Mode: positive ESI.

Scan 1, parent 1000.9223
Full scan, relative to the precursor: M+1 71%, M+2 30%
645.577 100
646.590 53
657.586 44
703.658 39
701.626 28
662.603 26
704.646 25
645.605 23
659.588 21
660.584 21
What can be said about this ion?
The ion is C64H122NO6+. It comes off at 11.0 min. Energy setting: 20.

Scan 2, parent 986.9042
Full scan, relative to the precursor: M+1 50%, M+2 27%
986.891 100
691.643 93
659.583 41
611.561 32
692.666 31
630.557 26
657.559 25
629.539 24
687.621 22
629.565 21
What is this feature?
Ion formula probably C63H120NO6+. It comes off at 11.0 min. Energy setting: 20.

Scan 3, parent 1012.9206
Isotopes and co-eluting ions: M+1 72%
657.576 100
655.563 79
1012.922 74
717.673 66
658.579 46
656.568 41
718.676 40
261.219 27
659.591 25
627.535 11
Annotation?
The ion is C65H122NO6+. A better scan would help confirm this. It comes off at 11.0 min. Energy setting: 20.

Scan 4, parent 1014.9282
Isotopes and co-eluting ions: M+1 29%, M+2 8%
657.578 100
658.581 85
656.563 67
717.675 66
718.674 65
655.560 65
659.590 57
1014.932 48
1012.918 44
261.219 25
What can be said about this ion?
The ion is C65H122NO6+. What was isolated is the M+2 isotope of that ion. It comes off at 11.0 min. Energy setting: 20.

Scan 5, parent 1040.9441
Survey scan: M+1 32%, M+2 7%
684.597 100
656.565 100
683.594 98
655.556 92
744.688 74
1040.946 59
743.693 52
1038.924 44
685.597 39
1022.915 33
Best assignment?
Ion formula probably C67H124NO6+. What was isolated is the M+2 isotope of that ion. Estimated probability 0.88. It comes off at 11.0 min. Energy setting: 20.

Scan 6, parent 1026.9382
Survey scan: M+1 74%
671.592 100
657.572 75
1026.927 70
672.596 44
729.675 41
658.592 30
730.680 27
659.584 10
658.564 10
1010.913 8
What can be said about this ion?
The ion is C66H124NO6+. Likely class: Glycerolipids. Estimated probability 0.99. It comes off at 11.0 min. Energy setting: 20.
Annotated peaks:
1010.913 C65H120NO6+ (CH4 lost)
730.680 C48H90O4+•
729.675 C48H89O4+
659.584 C42H77NO4+•
658.592 C43H78O4+•
657.572 C42H75NO4+•

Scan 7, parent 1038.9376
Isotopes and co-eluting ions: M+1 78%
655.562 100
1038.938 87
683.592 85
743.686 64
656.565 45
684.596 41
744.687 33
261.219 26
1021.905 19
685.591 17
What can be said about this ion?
Ion formula probably C67H124NO6+. A better scan would help confirm this. It comes off at 11.0 min. Energy setting: 20.

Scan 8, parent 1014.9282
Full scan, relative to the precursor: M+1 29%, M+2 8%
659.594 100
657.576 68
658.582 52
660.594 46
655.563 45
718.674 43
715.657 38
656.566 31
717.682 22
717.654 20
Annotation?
The ion is C65H122NO6+. What was isolated is the M+2 isotope of that ion. It comes off at 11.0 min. Energy setting: 20.

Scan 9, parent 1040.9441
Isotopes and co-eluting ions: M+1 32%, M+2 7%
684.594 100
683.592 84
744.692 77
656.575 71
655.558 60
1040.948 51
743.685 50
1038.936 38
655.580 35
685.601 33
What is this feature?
The ion is C67H124NO6+. What was isolated is the M+2 isotope of that ion. It comes off at 11.0 min. Energy setting: 20.

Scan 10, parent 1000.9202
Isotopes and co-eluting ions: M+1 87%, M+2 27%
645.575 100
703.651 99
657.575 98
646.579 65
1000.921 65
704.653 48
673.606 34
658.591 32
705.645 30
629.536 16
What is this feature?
The ion is C64H122NO6+. A better scan would help confirm this. It comes off at 11.0 min. Energy setting: 20.

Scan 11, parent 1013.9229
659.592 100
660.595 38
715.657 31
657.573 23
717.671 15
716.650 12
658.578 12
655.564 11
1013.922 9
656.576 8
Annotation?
The ion is C65H122NO6+. What was isolated is the M+1 isotope of that ion. It comes off at 11.0 min. Energy setting: 20.

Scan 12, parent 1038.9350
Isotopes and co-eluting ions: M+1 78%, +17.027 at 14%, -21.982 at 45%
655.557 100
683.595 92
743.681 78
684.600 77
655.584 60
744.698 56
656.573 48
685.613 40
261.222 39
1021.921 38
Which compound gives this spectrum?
Ion formula probably C67H124NO6+. A better scan would help confirm this. Estimated probability 0.88. It comes off at 11.0 min. Energy setting: 20.
Annotated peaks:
1021.921 C67H121O6+ (NH3 lost)
744.698 C49H92O4+•
743.681 C48H89NO4+•
685.613 C45H81O4+
683.595 C45H79O4+
656.573 C43H76O4+•
655.584 C40H79O6+
655.557 C42H73NO4+•
261.222 C18H29O+

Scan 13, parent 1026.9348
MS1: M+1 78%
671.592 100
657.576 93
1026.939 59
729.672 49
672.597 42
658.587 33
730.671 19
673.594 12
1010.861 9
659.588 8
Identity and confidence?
The ion is C66H124NO6+. A better scan would help confirm this. It comes off at 11.0 min. Energy setting: 20.

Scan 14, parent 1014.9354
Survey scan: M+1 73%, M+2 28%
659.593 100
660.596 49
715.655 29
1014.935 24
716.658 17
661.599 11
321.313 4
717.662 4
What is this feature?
The ion is C65H124NO6+. A better scan would help confirm this. It comes off at 11.0 min. Energy setting: 20.

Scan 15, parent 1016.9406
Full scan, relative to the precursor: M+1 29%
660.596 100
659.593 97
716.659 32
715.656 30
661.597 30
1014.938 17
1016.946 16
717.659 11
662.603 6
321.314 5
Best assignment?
The ion is C65H124NO6+. What was isolated is the M+2 isotope of that ion. It comes off at 11.0 min. Energy setting: 20.

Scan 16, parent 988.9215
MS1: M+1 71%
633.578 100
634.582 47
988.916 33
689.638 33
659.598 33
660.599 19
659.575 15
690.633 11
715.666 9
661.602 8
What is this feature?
The ion is C63H122NO6+. A better scan would help confirm this. It comes off at 11.0 min. Energy setting: 20.

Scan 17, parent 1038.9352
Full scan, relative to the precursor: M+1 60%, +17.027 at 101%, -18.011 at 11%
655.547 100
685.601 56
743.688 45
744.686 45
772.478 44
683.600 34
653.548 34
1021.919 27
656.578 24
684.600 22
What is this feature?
Ion formula probably C67H124NO6+. Estimated probability 0.90. It comes off at 11.0 min. Energy setting: 20.
Annotated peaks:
1021.919 C67H121O6+ (NH3 lost)
744.686 C48H90NO4+
743.688 C49H91O4+
685.601 C44H79NO4+•
683.600 C45H79O4+
653.548 C43H73O4+

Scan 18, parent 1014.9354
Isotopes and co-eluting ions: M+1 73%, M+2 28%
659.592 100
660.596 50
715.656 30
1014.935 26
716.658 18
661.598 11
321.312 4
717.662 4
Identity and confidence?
The ion is C65H124NO6+. A better scan would help confirm this. It comes off at 11.0 min. Energy setting: 20.

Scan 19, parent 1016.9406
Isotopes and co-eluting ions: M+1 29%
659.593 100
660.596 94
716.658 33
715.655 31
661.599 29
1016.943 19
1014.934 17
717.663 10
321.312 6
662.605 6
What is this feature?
The ion is C65H124NO6+. What was isolated is the M+2 isotope of that ion. It comes off at 11.0 min. Energy setting: 20.

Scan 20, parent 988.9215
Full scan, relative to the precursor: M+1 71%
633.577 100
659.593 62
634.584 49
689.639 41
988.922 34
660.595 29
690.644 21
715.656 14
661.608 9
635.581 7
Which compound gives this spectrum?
The ion is C63H122NO6+. A better scan would help confirm this. It comes off at 11.0 min. Energy setting: 20.

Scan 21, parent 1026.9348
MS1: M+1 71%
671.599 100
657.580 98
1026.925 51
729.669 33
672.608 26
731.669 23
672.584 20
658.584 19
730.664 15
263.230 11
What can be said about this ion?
Ion formula probably C66H124NO6+. It comes off at 11.0 min. Energy setting: 20.
Annotated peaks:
672.608 C44H80O4+•
671.599 C44H79O4+
657.580 C43H77O4+

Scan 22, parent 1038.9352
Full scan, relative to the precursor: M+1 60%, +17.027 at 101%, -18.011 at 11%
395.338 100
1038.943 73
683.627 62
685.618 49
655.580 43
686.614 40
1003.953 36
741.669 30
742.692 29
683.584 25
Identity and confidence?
The ion is C67H124NO6+. A better scan would help confirm this. It comes off at 11.0 min. Energy setting: 20.

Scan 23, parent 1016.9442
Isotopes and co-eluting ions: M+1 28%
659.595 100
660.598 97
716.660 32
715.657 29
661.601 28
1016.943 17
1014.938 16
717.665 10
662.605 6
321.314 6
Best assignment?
The ion is C65H124NO6+. What was isolated is the M+2 isotope of that ion. It comes off at 11.1 min. Energy setting: 20.

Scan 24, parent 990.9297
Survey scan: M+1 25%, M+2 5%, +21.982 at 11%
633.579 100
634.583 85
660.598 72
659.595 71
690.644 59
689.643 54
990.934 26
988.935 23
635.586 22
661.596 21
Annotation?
Ion formula probably C63H122NO6+. It comes off at 11.1 min. Energy setting: 20.

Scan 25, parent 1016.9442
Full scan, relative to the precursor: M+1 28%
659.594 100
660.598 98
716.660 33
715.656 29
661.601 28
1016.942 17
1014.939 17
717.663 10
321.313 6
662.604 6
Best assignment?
The ion is C65H124NO6+. What was isolated is the M+2 isotope of that ion. It comes off at 11.1 min. Energy setting: 20.

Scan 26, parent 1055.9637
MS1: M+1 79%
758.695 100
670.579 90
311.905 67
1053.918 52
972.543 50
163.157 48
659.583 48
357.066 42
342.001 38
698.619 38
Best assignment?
The ion is C67H127N2O6+. Another ion of the same compound would help confirm this. It comes off at 11.1 min. Energy setting: 20.

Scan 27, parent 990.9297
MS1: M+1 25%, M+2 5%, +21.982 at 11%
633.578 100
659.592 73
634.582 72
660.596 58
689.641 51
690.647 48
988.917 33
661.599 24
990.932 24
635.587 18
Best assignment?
The ion is C63H122NO6+. What was isolated is the M+2 isotope of that ion. It comes off at 11.1 min. Energy setting: 20.

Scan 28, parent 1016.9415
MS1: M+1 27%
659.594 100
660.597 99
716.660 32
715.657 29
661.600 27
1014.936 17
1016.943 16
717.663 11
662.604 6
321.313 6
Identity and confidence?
The ion is C65H124NO6+. What was isolated is the M+2 isotope of that ion. It comes off at 11.1 min. Energy setting: 20.

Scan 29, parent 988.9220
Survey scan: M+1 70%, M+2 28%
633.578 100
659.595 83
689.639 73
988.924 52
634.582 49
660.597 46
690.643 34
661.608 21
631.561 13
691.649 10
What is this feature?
The ion is C63H122NO6+. A better scan would help confirm this. It comes off at 11.1 min. Energy setting: 20.

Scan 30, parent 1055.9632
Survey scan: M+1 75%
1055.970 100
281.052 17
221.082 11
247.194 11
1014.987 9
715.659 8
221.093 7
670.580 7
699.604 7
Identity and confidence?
The ion is C67H127N2O6+. Another ion of the same compound would help confirm this. Estimated probability 0.97. It comes off at 11.1 min. Energy setting: 20.
Annotated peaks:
1055.970 precursor
699.604 C44H79N2O4+
670.580 C43H76NO4+
247.194 C16H25NO+•
221.093 C11H13N2O3+
221.082 C12H13O4+

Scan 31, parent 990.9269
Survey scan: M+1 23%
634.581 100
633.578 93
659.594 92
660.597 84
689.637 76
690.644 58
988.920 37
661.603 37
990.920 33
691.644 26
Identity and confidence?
The ion is C63H122NO6+. What was isolated is the M+2 isotope of that ion. It comes off at 11.1 min. Energy setting: 20.

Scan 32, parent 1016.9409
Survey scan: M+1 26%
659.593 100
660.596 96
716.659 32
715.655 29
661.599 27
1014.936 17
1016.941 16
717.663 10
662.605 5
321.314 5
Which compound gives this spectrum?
The ion is C65H124NO6+. What was isolated is the M+2 isotope of that ion. It comes off at 11.1 min. Energy setting: 20.

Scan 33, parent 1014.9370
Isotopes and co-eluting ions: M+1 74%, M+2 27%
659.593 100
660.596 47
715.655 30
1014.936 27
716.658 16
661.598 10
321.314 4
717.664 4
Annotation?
The ion is C65H124NO6+. It comes off at 11.1 min. Energy setting: 20.

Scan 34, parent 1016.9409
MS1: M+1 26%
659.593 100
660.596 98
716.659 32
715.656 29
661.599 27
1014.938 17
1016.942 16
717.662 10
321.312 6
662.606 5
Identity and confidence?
The ion is C65H124NO6+. What was isolated is the M+2 isotope of that ion. It comes off at 11.1 min. Energy setting: 20.

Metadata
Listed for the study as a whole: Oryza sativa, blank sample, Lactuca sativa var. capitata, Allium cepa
Mass spectrometer: Waters Xevo G2 Q-Tof
Sample metadata: organism: Brassica napus; tissue: seed
Data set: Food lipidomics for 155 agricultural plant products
